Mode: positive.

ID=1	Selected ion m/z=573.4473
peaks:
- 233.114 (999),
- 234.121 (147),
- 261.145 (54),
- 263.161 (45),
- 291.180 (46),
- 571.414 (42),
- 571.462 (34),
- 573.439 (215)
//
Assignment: Best ion formula, uncertain: C34H62NaO5+. This ion alone may not settle the call. Estimated probability 0.66. Retention 9.4 min.
Peaks: m/z 261.145 C14H22NaO3+

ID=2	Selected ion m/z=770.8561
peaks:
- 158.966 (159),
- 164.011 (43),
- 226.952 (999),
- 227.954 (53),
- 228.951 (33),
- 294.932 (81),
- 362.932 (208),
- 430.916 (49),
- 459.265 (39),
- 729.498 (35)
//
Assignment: Reads as salt cluster ion (C11H7O18F6Na10+). Estimated probability 0.90. Retention 10.3 min.

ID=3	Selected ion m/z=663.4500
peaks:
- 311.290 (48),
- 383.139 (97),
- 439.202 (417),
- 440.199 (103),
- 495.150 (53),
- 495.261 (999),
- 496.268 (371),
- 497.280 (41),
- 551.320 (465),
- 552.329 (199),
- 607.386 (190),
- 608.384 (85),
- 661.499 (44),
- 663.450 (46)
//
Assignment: Likely Tris(2,4-di-tert-butylphenyl)phosphate, CC(C)(C)c1ccc(OP(=O)(Oc2ccc(C(C)(C)C)cc2C(C)(C)C)Oc2ccc(C(C)(C)C)cc2C(C)(C)C)c(C(C)(C)C)c1 (C42H63O4P, [M+H]+). Estimated probability 0.83. Retention 9.8 min.
Possible structures for C42H63O4P [M+H]+ (probability): Tris(2,4-di-tert-butylphenyl)phosphate, CC(C)(C)c1ccc(OP(=O)(Oc2ccc(C(C)(C)C)cc2C(C)(C)C)Oc2ccc(C(C)(C)C)cc2C(C)(C)C)c(C(C)(C)C)c1 0.83; not listed 0.17
Peaks: m/z 383.139 C22H24O4P+; m/z 439.202 C26H32O4P+; m/z 495.261 C30H40O4P+; m/z 497.280 C30H42O4P+; m/z 607.386 C38H56O4P+ (loss of C4H8); m/z 663.450 C42H64O4P+ precursor

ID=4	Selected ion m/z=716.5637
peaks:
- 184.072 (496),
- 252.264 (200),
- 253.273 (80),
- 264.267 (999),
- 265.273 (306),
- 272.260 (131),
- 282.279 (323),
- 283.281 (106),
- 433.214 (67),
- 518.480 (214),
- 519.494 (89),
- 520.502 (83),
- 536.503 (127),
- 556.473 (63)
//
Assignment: Losses from the precursor: C6H12O6 to 536.503. Tentative formulas, best first: C40H79NO7P+ (66% of fragment height). Retention 8.5 min.

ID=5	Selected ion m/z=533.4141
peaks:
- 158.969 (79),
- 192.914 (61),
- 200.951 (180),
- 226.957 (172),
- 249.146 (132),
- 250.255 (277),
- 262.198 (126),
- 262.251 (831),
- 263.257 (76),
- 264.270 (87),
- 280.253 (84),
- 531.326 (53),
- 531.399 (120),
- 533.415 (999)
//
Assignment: Best ion formula, uncertain: C31H58NaO5+. This scan alone may not settle the call. Some main peaks are unassigned, so the spectrum may be mixed. Retention 9.0 min.

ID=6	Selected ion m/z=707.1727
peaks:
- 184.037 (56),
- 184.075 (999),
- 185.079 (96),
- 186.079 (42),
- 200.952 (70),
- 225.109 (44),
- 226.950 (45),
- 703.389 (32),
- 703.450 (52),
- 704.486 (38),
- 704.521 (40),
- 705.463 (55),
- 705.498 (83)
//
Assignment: Likely siloxane background ion. This scan alone may not settle the call. Estimated probability 0.89. Retention 8.6 min.

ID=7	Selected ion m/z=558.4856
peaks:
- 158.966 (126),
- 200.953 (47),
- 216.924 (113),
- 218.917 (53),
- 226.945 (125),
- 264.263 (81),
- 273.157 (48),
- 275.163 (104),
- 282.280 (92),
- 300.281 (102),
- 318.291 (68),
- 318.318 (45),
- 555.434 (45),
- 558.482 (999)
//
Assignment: Best ion formula, uncertain: C36H64NO3+. This scan alone may not settle the call. Retention 9.0 min.

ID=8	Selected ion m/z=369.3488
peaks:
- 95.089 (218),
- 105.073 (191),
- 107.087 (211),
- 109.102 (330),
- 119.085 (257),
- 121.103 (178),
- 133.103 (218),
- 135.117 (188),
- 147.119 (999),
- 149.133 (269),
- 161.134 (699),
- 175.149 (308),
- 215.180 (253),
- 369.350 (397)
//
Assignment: The ion is C27H45+. This scan alone may not settle the call. Some main peaks are unassigned, so the spectrum may be mixed. Retention 9.2 min.

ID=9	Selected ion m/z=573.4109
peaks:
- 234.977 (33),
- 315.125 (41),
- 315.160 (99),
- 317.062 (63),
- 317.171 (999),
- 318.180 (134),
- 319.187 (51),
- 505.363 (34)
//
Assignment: Ion C33H58NaO6+, likely [M+Na]+ of C33H58O6; structure open. Estimated probability 0.88. Retention 8.6 min.
Peaks: m/z 317.171 C17H26NaO4+

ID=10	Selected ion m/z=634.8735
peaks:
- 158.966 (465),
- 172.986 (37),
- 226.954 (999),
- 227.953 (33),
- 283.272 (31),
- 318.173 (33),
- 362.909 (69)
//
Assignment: Likely inorganic or metal-containing ion. Estimated probability 0.80. Retention 10.3 min.

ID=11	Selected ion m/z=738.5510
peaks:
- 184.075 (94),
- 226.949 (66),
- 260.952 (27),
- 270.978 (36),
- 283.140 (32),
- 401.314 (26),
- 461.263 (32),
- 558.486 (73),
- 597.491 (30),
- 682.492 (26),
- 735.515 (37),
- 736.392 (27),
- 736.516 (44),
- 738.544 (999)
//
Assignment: Losses from the precursor: C4H8 to 682.492, C6H12O6 to 558.486. Retention 8.4 min.

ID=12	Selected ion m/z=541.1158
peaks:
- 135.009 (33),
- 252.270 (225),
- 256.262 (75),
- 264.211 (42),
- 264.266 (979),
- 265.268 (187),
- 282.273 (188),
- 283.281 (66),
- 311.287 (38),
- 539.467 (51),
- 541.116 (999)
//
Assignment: Likely siloxane background ion. This scan alone may not settle the call. Estimated probability 0.93. Retention 9.3 min.

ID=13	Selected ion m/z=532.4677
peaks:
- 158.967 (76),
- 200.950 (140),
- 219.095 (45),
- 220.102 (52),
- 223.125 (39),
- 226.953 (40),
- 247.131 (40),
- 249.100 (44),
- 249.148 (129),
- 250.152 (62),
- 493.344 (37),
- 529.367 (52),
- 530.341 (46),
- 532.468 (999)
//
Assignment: Best ion formula, uncertain: C34H62NO3+. This scan alone may not settle the call. Retention 9.0 min.

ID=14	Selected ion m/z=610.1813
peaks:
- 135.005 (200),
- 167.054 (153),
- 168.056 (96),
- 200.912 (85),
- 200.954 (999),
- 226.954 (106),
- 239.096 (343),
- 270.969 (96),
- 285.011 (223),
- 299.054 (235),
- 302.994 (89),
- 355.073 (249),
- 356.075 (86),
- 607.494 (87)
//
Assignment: Likely siloxane background ion. This scan alone may not settle the call. Estimated probability 0.93. Retention 9.8 min.

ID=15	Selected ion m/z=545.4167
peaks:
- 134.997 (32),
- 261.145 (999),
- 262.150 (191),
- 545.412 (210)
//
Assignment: Ion C32H58NaO5+, likely [M+Na]+ of C32H58O5; structure open. Estimated probability 0.87. Retention 8.7 min.
Possible structures for C32H58O5 [M+Na]+ (probability): CCCCCCCCCCCCCCCCCC(=O)OC1CCC(C)C23OC(C)C(CC(O)C12C)C3O (in silico) 0.04; CCCCCCCCCCCCCCCCCC(=O)OC1CCC(O)C2CC(=O)OC(C)CCCCC12 (in silico) 0.03; CCCCCCCCCCCCCCCCCOC1OC2OC3(C)CCC4C(C)CCC(C1C)C24OO3 (in silico) 0.03; not listed 0.90

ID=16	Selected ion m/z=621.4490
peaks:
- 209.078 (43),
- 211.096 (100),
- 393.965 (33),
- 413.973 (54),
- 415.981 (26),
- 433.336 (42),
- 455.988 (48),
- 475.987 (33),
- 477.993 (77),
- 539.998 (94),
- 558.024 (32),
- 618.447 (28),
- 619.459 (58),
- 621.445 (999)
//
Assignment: Best ion formula, uncertain: C38H62NaO5+. This ion alone may not settle the call. Retention 9.1 min.

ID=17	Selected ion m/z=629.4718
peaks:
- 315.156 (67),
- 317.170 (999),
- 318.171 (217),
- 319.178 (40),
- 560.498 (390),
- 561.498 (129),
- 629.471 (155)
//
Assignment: Best ion formula, uncertain: C37H66NaO6+. This scan alone may not settle the call. Estimated probability 0.72. Retention 9.3 min.
Peaks: m/z 317.170 C17H26NaO4+; m/z 629.471 C37H66NaO6+ precursor

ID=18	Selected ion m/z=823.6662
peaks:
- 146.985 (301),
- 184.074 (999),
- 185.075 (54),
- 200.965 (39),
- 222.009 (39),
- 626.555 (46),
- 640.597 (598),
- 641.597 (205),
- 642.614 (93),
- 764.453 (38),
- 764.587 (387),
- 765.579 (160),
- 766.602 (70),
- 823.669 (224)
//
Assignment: Best ion formula, uncertain: C46H93N2NaO6P+. Estimated probability 0.89. Retention 8.6 min.
Peaks: m/z 146.985 C4H4O4P+; m/z 626.555 C36H78NNaO3P+; m/z 764.587 C43H84NNaO6P+ (loss of C3H9N); m/z 765.579 C42H83N2NaO6P+ (loss of C4H10); m/z 766.602 C43H86NNaO6P+ (loss of C3H7N); m/z 823.669 C46H93N2NaO6P+ precursor

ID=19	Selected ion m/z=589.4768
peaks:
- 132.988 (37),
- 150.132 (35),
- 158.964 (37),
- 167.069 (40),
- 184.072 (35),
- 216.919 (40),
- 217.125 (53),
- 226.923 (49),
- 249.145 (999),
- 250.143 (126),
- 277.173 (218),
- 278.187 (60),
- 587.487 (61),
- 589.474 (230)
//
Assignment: Tentative formulas, best first: C32H65N2O7+ (67% of fragment height). Retention 10.1 min.

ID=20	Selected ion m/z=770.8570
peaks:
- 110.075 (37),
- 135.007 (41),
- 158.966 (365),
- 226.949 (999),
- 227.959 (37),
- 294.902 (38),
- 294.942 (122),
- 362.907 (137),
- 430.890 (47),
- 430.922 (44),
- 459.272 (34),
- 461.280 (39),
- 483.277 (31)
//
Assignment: Reads as salt cluster ion (C11H7O18F6Na10+). Estimated probability 0.90. Retention 10.2 min.

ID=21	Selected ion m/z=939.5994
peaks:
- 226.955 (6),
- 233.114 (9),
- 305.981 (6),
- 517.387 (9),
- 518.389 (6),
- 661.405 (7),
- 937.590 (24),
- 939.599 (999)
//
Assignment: Best ion formula, uncertain: C51H88O13P+. This scan alone may not settle the call. Retention 8.6 min.

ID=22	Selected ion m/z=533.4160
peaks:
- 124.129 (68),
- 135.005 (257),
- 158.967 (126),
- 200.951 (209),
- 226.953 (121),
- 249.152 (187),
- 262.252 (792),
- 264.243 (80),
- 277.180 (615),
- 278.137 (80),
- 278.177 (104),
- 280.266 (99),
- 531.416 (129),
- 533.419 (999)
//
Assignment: Best ion formula, uncertain: C31H58NaO5+. This scan alone may not settle the call. Retention 9.1 min.

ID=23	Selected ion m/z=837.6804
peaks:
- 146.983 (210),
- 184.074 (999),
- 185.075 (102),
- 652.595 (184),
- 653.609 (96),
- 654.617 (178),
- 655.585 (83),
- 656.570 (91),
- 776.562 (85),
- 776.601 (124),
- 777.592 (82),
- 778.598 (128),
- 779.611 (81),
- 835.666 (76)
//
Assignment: Tentatively the lipid SM 44:4;O2 (C49H93N2O6P, [M+H]+). Estimated probability 0.59. Retention 8.4 min.
Peaks: m/z 146.983 C4H4O4P+; m/z 654.617 C44H80NO2+; m/z 779.611 C45H84N2O6P+ (loss of C4H10)

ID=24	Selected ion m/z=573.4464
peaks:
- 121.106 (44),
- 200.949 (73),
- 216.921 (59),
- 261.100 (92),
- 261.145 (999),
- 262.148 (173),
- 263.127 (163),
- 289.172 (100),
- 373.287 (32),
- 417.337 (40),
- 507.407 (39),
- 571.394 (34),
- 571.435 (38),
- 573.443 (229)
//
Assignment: Best ion formula, uncertain: C34H62NaO5+. This scan alone may not settle the call. Estimated probability 0.74. Retention 9.1 min.

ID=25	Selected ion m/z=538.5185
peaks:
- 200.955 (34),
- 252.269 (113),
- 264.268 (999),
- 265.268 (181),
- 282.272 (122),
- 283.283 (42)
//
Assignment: Likely the lipid Cer 34:1;O2 (C34H67NO3, [M+H]+). Estimated probability 0.77. Retention 9.4 min.
Peaks: m/z 252.269 C17H34N+; m/z 264.268 C18H34N+

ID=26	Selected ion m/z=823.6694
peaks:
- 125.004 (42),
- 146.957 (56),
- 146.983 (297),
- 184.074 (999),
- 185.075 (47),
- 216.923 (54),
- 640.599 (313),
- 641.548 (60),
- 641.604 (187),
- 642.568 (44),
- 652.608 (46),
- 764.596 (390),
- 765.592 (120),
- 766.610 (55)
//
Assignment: Best ion formula, uncertain: C46H93N2NaO6P+. Estimated probability 0.89. Retention 8.7 min.
Peaks: m/z 146.957 C2N2O4P+; m/z 764.596 C43H84NNaO6P+ (loss of C3H9N); m/z 765.592 C42H83N2NaO6P+ (loss of C4H10); m/z 766.610 C43H86NNaO6P+ (loss of C3H7N)

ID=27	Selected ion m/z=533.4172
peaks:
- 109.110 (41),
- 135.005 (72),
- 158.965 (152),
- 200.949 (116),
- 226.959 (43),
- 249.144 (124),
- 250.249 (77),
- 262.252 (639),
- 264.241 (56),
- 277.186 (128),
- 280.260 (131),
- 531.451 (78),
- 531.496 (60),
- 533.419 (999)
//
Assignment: Best ion formula, uncertain: C31H58NaO5+. This scan alone may not settle the call. Some main peaks are unassigned, so the spectrum may be mixed. Retention 9.1 min.

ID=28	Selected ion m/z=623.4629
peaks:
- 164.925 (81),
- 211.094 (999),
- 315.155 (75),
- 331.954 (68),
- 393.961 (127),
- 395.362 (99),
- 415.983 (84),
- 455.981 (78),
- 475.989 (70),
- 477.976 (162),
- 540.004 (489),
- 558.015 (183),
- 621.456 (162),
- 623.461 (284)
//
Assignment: Best ion formula, uncertain: C38H64NaO5+. This ion alone may not settle the call. Retention 9.3 min.

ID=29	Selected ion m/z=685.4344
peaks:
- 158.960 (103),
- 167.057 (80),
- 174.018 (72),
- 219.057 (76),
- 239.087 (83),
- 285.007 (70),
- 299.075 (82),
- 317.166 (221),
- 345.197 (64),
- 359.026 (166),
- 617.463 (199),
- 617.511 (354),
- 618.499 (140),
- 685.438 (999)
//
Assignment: Likely siloxane background ion. This scan alone may not settle the call. Estimated probability 0.93. Retention 10.4 min.

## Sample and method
Source given for the study: animalia
Instrument: maXis
Preparation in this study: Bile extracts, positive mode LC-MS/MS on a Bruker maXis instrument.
Material: bile
Method: positive mode LC-MS/MS, maXis
Dataset: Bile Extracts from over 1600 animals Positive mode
Tags: Bile Acids, Animals, Bile Salts
